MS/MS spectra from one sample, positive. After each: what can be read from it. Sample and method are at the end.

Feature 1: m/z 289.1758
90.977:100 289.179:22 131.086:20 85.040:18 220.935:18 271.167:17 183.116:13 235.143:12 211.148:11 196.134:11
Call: Precursor loses H2O to 271.167. Low-mass fragments fit 85.040 C3H5N2O+. No formula scored well. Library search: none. Retention 2.9 min.

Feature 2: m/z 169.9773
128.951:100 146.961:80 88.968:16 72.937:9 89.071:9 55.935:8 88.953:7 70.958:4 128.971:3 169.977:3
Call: Likely inorganic or metal-containing ion. Retention 3.0 min.

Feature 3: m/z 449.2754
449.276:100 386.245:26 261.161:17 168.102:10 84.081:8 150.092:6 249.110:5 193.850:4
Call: Low-mass fragments fit 150.092 C9H12NO+, 84.081 C5H10N+. Formula candidates: C23H37N4O5+ 0.17. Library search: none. Retention 2.8 min.

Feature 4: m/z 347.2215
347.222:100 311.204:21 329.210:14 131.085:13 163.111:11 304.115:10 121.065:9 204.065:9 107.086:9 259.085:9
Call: Composition C21H31O4+; not identified further. Retention 3.0 min.

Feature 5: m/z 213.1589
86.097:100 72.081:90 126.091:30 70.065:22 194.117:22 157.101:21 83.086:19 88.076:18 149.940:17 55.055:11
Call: Low-mass fragments fit 126.091 C7H12NO+, 88.076 C4H10NO+, 86.097 C5H12N+, 83.086 C6H11+, 72.081 C4H10N+, 70.065 C4H8N+, 55.055 C4H7+. Formula candidates: C11H21N2O2+ 0.40. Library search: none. Retention 2.9 min.

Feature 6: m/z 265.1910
265.191:100[precursor] 165.139:54[C10H17N2+ loss of C5H8O2] 101.060:43[C5H9O2+ loss of C10H16N2] 55.055:23[C4H7+] 109.076:13[C6H9N2+ loss of C9H16O2] 83.049:9[C5H7O+ loss of C10H18N2O] 209.128:4[C11H17N2O2+ loss of C4H8] 166.142:4 59.050:2 136.085:1
Call: Ion formula probably C15H25N2O2+. Retention 3.0 min.

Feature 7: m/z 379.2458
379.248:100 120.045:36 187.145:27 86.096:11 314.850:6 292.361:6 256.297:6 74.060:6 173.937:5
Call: Low-mass fragments fit 86.096 C5H12N+, 74.060 C3H8NO+. No formula scored well. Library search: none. Retention 2.8 min.

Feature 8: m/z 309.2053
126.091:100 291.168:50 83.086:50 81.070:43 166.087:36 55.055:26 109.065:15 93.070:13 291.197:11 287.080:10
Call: Composition C18H29O4+; not identified further. This scan alone may not settle the call. Retention 3.1 min.

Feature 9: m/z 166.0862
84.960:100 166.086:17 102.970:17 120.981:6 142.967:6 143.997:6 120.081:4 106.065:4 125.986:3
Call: Composition C9H12NO2+; not identified further. Some main peaks are unassigned, so the spectrum may be mixed. Retention 3.0 min.

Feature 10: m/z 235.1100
235.108:100[precursor] 217.098:85[C12H13N2O2+ loss of H2O] 191.082:53[C10H11N2O2+ loss of C2H4O] 147.092:18[C9H11N2+ loss of C3H4O3] 189.103:7[C11H13N2O+ loss of CH2O2] 184.052:4 91.911:4 149.063:4 69.897:3 71.025:3
Call: Likely formula C12H14N2O3 ([M+H]+, ion C12H15N2O3+). Retention 2.9 min.

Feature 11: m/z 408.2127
408.211:100[precursor] 86.096:34[C5H12N+] 324.155:12[C15H22N3O5+ loss of C5H8O] 120.081:10[C8H10N+] 100.076:10[C5H10NO+] 136.076:8[C8H10NO+] 179.082:7[C9H11N2O2+] 215.139:7[C10H19N2O3+ loss of C10H11NO3] 166.086:7[C9H12NO2+] 104.863:6
Call: Ion formula probably C20H30N3O6+. Retention 2.9 min.
Chance of each structure for C20H29N3O6 [M+H]+: 0.13 Leu-Glu-Phe, CC(C)CC(N)C(=O)NC(CCC(=O)O)C(=O)NC(Cc1ccccc1)C(=O)O; 0.05 COC(=O)C(Cc1ccccc1)NC(=O)C(CC(C)C)NC(=O)C(CO)NC=O; 0.82 other

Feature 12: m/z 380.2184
187.144:100[C9H19N2O2+ loss of C10H11NO3] 86.097:31[C5H12N+] 221.129:28[C12H17N2O2+ loss of C7H13NO3] 101.071:16[C4H9N2O+] 215.139:14[C10H19N2O3+ loss of C9H11NO2] 120.081:9[C8H10N+] 74.061:8[C3H8NO+] 317.211:7 229.041:7 114.012:7
Call: Likely formula C19H29N3O5 ([M+H]+, ion C19H30N3O5+). Retention 3.0 min.
Chance of each structure for C19H29N3O5 [M+H]+: 0.16 Thr-Phe-Ile, CCC(C)C(NC(=O)C(Cc1ccccc1)NC(=O)C(N)C(C)O)C(=O)O; 0.05 Thr-Phe-Leu, CC(C)CC(NC(=O)C(Cc1ccccc1)NC(=O)C(N)C(C)O)C(=O)O; 0.79 other

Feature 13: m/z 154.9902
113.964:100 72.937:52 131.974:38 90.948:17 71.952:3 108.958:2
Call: Likely inorganic or metal-containing ion. Retention 2.9 min.

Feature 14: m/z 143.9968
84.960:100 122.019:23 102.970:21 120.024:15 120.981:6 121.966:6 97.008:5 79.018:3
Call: Likely inorganic or metal-containing ion. This scan alone may not settle the call. Retention 2.9 min.

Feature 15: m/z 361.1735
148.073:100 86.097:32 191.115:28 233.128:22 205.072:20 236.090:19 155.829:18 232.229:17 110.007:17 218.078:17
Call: Low-mass fragments fit 86.097 C5H12N+. Formula candidates: C17H26N2NaO5+ 0.11. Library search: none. Retention 2.9 min.

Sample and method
Sample origin: Rattus norvegicus
Instrument: Q Exactive
Preparation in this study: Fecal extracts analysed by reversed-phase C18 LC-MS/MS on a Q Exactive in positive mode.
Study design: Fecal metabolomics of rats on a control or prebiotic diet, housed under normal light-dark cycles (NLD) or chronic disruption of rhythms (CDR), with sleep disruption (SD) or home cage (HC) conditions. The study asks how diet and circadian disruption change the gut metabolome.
Treatment: control diet
Material: feces
Setting: chronic disruption of rhythms
Data set: ONR Primary - Rat - fecal
MassIVE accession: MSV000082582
